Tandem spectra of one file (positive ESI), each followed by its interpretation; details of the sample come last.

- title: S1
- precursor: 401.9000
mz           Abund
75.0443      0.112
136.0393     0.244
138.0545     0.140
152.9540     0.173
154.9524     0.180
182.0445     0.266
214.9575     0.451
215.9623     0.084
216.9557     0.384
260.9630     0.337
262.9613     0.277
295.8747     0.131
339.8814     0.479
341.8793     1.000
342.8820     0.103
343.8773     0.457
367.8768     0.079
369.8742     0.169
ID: Likely inorganic or metal-containing ion. tR 5.5 min.

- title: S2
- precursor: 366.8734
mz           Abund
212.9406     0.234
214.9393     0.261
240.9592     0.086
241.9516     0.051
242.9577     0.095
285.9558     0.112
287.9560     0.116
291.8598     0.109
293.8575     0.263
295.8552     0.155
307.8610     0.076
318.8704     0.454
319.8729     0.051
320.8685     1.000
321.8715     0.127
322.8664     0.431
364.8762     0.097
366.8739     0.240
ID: Neutral losses: CH2O2 to 320.8685, CH4S to 318.8704. No formula scored well. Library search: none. tR 5.7 min.

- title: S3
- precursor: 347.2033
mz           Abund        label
163.0717     1.000
164.0741     0.077
177.0875     0.215
207.0992     0.055
209.1139     0.072        C7H17N2O5+
239.1244     0.650
240.1263     0.067
315.1768     0.188        C12H23N6O4+ loss of CH4O
ID: [M+H]+ of C13H26N6O5; best candidate, uncertain: COCNc1nc(N(COC)COC)nc(N(COC)COC)n1. Class: Triazines. tR 5.8 min.
Chance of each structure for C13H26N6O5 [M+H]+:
COCNc1nc(N(COC)COC)nc(N(COC)COC)n1 (69%)
other (31%)

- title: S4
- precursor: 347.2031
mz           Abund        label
163.0718     1.000
164.0731     0.061
177.0877     0.213
207.0981     0.065        C7H15N2O5+
209.1131     0.075        C7H17N2O5+
239.1242     0.732
240.1264     0.073
283.1508     0.035
315.1769     0.174        C12H23N6O4+ loss of CH4O
ID: [M+H]+ of C13H26N6O5; best candidate, uncertain: COCNc1nc(N(COC)COC)nc(N(COC)COC)n1. Class: Triazines. tR 5.9 min.
Chance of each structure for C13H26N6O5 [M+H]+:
COCNc1nc(N(COC)COC)nc(N(COC)COC)n1 (69%)
other (31%)

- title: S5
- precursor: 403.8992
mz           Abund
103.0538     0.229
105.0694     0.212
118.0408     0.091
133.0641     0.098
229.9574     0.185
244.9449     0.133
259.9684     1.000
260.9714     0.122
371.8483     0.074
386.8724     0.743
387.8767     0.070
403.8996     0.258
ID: Likely inorganic or metal-containing ion. tR 6.1 min.

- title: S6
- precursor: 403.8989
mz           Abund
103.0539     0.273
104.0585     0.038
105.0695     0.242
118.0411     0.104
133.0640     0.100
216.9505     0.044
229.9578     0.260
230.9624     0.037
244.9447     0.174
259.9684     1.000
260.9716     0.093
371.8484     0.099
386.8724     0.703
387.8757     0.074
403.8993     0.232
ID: Likely inorganic or metal-containing ion. tR 6.1 min.

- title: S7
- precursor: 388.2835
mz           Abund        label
112.1114     0.123        C7H14N+
385.9859     0.045
388.2834     1.000        C24H38NO3+ precursor
ID: The ion is C24H38NO3+. This scan alone may not settle the call. tR 6.1 min.

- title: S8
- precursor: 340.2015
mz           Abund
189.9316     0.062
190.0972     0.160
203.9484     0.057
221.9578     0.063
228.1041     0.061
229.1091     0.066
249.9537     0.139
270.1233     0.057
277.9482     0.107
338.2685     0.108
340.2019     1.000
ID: Tentative composition C20H26N3O2+. This scan alone may not settle the call. tR 7.2 min.

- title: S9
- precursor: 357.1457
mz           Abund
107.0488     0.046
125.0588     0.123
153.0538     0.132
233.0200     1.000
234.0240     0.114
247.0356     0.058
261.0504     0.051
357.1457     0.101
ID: Ranked ion formulas (unconfirmed): C22H22NaO3+, score 0.11. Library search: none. tR 7.3 min.

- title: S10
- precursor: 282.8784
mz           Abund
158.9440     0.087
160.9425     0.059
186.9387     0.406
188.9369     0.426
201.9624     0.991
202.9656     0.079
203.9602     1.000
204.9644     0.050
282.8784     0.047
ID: Likely inorganic or metal-containing ion. tR 8.2 min.

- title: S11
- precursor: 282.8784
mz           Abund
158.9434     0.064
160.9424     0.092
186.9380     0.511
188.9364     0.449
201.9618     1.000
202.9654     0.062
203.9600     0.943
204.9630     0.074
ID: Likely inorganic or metal-containing ion. tR 8.2 min.

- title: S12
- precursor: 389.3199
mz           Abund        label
81.0703      0.156        C6H9+
95.0854      0.129        C7H11+
105.0694     0.078        C8H9+
107.0852     0.092        C8H11+
109.1010     0.116        C8H13+
121.1008     0.077        C9H13+
135.1167     0.063        C10H15+
137.1321     0.082        C10H17+
143.0850     0.060        C11H11+
155.0855     0.071        C12H11+
157.1006     0.284        C12H13+
183.1163     0.075        C14H15+
185.1310     0.063
211.1475     0.065        C16H19+
225.1633     0.066        C17H21+
251.1779     0.059        C19H23+
253.1946     0.074        C19H25+
389.3194     1.000        C29H41+ precursor
ID: Tentative composition C29H41+. tR 8.4 min.

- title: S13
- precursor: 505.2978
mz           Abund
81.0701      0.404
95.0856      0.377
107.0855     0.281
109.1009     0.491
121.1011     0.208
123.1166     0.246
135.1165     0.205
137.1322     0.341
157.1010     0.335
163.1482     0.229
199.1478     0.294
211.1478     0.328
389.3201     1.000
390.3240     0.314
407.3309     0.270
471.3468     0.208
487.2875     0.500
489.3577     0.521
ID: Neutral losses: H2O to 487.2875. Small ions: 163.1482 C12H19+, 157.1010 C12H13+, 137.1322 C10H17+, 135.1165 C10H15+, 123.1166 C9H15+, 121.1011 C9H13+, 109.1009 C8H13+, 107.0855 C8H11+, 95.0856 C7H11+, 81.0701 C6H9+. No formula scored well. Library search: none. tR 8.4 min.

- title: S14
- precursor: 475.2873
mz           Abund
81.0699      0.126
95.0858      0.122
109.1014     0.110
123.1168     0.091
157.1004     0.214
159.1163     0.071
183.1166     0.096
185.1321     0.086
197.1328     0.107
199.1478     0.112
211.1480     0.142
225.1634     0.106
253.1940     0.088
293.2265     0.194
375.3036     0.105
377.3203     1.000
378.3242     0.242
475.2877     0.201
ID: Ranked ion formulas (unconfirmed): C28H43O4S+, score 0.64. Under C28H43O4S+: fragments: 377.3203 C28H41+, 375.3036 C28H39+, 293.2265 C22H29+, 253.1940 C19H25+, 225.1634 C17H21+, 211.1480 C16H19+, 199.1478 C15H19+, 197.1328 C15H17+, 185.1321 C14H17+, 183.1166 C14H15+, 159.1163 C12H15+, 157.1004 C12H13+, 123.1168 C9H15+, 109.1014 C8H13+, 95.0858 C7H11+, 81.0699 C6H9+. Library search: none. tR 10.2 min.

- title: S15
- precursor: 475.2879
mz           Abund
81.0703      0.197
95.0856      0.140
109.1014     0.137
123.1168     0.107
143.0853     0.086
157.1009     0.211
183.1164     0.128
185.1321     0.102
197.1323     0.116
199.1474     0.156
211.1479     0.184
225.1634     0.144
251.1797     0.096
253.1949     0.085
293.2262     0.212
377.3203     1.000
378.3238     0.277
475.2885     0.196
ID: Small ions: 157.1009 C12H13+, 143.0853 C11H11+, 123.1168 C9H15+, 109.1014 C8H13+, 95.0856 C7H11+, 81.0703 C6H9+. Ranked ion formulas (unconfirmed): C28H43O4S+, score 0.15. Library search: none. tR 10.3 min.

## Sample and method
Source: Lamellodysidea (sponge)
Method: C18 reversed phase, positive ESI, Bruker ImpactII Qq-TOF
Material: frozen sponge tissue
Setting: Solomon Islands
Extract: dichloromethane-methanol (1:1)
Data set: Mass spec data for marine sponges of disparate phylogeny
